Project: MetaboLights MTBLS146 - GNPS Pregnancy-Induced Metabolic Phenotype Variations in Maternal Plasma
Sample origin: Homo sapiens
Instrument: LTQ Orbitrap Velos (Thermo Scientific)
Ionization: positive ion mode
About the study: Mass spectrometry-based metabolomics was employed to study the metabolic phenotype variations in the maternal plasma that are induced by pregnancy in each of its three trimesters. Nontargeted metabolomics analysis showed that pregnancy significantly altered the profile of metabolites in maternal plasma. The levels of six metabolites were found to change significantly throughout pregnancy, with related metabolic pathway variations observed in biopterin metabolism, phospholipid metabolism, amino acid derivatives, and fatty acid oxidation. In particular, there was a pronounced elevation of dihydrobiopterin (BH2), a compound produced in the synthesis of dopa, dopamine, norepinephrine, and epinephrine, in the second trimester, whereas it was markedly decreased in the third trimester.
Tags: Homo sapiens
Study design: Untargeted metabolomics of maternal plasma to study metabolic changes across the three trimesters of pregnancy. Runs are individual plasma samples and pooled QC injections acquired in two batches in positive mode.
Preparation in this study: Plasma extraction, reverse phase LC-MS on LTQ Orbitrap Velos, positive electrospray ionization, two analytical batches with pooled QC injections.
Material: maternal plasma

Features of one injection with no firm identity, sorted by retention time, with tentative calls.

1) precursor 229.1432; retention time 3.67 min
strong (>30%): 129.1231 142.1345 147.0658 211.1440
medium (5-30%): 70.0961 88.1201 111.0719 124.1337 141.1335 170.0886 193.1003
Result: Tentative composition C12H21O4+. This scan alone may not settle the call. Much of the strong signal is not assigned to this ion.

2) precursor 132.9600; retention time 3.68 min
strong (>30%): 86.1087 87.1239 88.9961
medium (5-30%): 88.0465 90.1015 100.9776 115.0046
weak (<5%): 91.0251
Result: Likely inorganic or metal-containing ion. This scan alone may not settle the call.

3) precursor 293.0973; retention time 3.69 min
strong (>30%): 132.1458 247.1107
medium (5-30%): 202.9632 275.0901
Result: Likely metal adduct ion. This scan alone may not settle the call.

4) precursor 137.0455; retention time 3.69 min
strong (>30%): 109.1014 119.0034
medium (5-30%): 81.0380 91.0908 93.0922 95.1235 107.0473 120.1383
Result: Tentative composition C5H5N4O+. This scan alone may not settle the call. Much of the strong signal is not assigned to this ion.

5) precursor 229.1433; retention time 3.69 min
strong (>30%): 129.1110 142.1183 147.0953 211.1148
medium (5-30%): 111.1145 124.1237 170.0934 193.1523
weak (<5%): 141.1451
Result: Tentative composition C12H21O4+. This scan alone may not settle the call. Much of the strong signal is not assigned to this ion.

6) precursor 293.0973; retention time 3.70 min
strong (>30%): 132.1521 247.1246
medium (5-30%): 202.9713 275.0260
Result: Tentative composition C10H17N2O8+. This ion alone may not settle the call. Much of the strong signal is not assigned to this ion.

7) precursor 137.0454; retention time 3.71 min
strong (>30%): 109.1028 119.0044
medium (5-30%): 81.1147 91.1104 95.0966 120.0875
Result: Tentative composition C5H5N4O+. This scan alone may not settle the call. Much of the strong signal is not assigned to this ion.

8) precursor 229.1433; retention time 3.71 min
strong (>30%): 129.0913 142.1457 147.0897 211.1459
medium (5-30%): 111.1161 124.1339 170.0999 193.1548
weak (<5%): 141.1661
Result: Tentative composition C12H21O4+. This scan alone may not settle the call. Much of the strong signal is not assigned to this ion.

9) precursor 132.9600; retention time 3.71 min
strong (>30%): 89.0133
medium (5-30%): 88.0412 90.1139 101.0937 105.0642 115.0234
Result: Likely inorganic or metal-containing ion. This scan alone may not settle the call.

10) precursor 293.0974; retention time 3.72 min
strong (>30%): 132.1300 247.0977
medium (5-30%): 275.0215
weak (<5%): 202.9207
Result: Tentative composition C10H17N2O8+. This ion alone may not settle the call. Much of the strong signal is not assigned to this ion.

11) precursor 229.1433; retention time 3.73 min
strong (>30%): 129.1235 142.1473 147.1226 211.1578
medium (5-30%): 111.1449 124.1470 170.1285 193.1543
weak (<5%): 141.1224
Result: Tentative composition C12H21O4+. This scan alone may not settle the call. Much of the strong signal is not assigned to this ion.

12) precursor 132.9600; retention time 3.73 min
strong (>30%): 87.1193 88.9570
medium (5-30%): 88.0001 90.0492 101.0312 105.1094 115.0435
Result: Likely inorganic or metal-containing ion. This scan alone may not settle the call.

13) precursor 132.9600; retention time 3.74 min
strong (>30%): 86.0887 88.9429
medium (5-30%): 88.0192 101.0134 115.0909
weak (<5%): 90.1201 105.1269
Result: Likely inorganic or metal-containing ion. This scan alone may not settle the call.

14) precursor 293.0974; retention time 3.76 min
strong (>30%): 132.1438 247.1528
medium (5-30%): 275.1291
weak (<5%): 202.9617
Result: Tentative composition C10H17N2O8+. This ion alone may not settle the call. Much of the strong signal is not assigned to this ion.

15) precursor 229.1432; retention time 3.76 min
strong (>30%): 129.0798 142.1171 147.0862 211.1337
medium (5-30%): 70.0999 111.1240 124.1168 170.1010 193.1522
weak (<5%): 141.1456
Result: Composition C12H21O4+; not identified further. This scan alone may not settle the call. Much of the strong signal is not assigned to this ion.
